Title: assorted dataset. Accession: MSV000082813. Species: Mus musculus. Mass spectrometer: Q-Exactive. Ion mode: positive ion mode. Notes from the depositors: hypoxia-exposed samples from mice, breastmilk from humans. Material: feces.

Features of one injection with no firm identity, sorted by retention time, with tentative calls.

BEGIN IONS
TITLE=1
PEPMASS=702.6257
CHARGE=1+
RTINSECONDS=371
57.0340 8 C3H5O+
57.0704 19 C4H9+
59.0497 5 C3H7O+
67.0546 8 C5H7+
69.0703 8 C5H9+
71.0859 19 C5H11+
75.0444 7 C3H7O2+
81.0701 15 C6H9+
83.0857 14 C6H11+
85.1014 13 C6H13+
95.0857 25 C7H11+
97.1014 14 C7H13+
109.1015 14 C8H13+
111.1171 6 C8H15+
123.1172 8 C9H15+
239.2372 9 C16H31O+
257.2479 4 C16H33O2+
280.3002 11 C19H38N+
313.2741 100 C19H37O3+
314.2774 21
END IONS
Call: Ion C41H84NO7+, likely [M+NH4]+ of C41H80O7; structure open.

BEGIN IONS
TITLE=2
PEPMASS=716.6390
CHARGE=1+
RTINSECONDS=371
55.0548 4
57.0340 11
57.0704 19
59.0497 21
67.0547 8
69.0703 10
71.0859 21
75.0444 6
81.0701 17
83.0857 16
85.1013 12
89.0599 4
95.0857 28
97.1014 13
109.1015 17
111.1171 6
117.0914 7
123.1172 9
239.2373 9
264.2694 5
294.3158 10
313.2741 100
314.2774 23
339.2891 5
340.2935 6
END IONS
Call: Candidate ion formulas, none certain: C42H86NO7+ (score 0.43, explains 91%). Small ions: 123.1172 C9H15+, 117.0914 C6H13O2+, 111.1171 C8H15+, 109.1015 C8H13+, 97.1014 C7H13+, 95.0857 C7H11+, 85.1013 C6H13+, 83.0857 C6H11+, 81.0701 C6H9+, 75.0444 C3H7O2+, 71.0859 C5H11+, 69.0703 C5H9+, 67.0547 C5H7+, 59.0497 C3H7O+, 57.0704 C4H9+, 57.0340 C3H5O+.

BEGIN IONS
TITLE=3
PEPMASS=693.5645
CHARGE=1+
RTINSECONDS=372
57.0340 4 C3H5O+
57.0704 3 C4H9+
59.0496 19 C3H7O+
60.0449 3
69.0702 1 C5H9+
71.0858 3 C5H11+
81.0701 2 C6H9+
83.0859 1 C6H11+
85.1014 2 C6H13+
87.0442 2 C4H7O2+
89.0599 2
95.0857 2 C7H11+
115.0369 10 C3H8NaO3+
115.0757 2 C6H11O2+
117.0915 5 C6H13O2+
175.1333 2 C9H19O3+
197.0818 2 C10H13O4+
264.2693 3
282.2809 1
353.2666 16 C19H38NaO4+
354.2708 3
363.2885 3 C21H40NaO3+
495.2679 2
693.5646 100 C40H78NaO7+ (precursor)
END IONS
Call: Ion formula probably C40H78NaO7+.

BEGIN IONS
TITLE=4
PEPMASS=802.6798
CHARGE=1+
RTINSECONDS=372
55.0548 8 C4H7+
57.0340 7 C3H5O+
57.0704 24 C4H9+
59.0497 27 C3H7O+
60.0449 72 C2H6NO+
67.0546 16 C5H7+
69.0703 23 C5H9+
70.0656 13 C4H8N+
71.0859 14 C5H11+
81.0702 32 C6H9+
83.0858 20 C6H11+
85.1014 11 C6H13+
86.0601 6 C4H8NO+
86.0966 23 C5H12N+
95.0857 35 C7H11+
97.1014 22 C7H13+
109.1016 18 C8H13+
123.1173 9 C9H15+
132.1024 23 C6H14NO2+
135.1174 6 C10H15+
184.0742 8
254.2846 14 C17H36N+
264.2689 17 C18H34N+
266.2847 67 C18H36N+
267.2883 12
282.2797 24 C18H36NO+
284.2951 74 C18H38NO+
285.2985 12
300.2900 14 C18H38NO2+
313.2740 11 C19H37O3+
356.3528 18 C22H46NO2+
622.6142 100 C40H80NO3+
623.6171 49
624.5870 14 C43H76O2+•
640.6243 17 C40H82NO4+
641.6279 9
END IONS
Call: Tentatively the lipid HexCer 40:0;O3 (C46H91NO9, [M+H]+).

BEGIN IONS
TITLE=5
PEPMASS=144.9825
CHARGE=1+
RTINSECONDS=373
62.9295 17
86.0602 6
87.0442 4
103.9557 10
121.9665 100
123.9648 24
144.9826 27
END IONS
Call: Reads as inorganic or metal-containing ion.

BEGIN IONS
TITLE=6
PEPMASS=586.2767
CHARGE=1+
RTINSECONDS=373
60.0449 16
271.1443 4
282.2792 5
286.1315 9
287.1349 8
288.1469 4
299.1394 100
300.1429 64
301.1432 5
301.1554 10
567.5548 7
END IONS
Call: Candidate ion formulas, none certain: C30H40N3O9+ (score 0.17, explains 83%). Small ions: 60.0449 C2H6NO+.

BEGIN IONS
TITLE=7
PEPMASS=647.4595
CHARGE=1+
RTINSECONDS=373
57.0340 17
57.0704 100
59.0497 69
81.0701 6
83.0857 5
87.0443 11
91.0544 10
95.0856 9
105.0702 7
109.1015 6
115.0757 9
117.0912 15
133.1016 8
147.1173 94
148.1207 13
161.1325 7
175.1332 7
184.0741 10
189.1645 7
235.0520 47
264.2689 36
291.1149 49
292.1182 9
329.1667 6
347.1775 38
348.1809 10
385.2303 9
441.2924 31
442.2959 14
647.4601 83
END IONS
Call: Small ions: 161.1325 C12H17+, 147.1173 C11H15+, 133.1016 C10H13+, 117.0912 C6H13O2+, 115.0757 C6H11O2+, 109.1015 C8H13+, 105.0702 C8H9+, 95.0856 C7H11+, 91.0544 C7H7+, 87.0443 C4H7O2+, 83.0857 C6H11+, 81.0701 C6H9+, 59.0497 C3H7O+, 57.0704 C4H9+, 57.0340 C3H5O+.

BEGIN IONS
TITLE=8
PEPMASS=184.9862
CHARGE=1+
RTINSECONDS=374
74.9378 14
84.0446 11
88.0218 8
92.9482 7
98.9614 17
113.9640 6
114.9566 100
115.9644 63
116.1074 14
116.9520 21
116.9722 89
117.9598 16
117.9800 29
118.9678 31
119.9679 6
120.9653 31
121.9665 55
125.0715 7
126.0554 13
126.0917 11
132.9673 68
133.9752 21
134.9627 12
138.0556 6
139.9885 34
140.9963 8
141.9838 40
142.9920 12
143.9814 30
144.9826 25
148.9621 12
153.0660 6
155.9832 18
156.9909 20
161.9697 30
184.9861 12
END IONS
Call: Reads as inorganic or metal-containing ion.
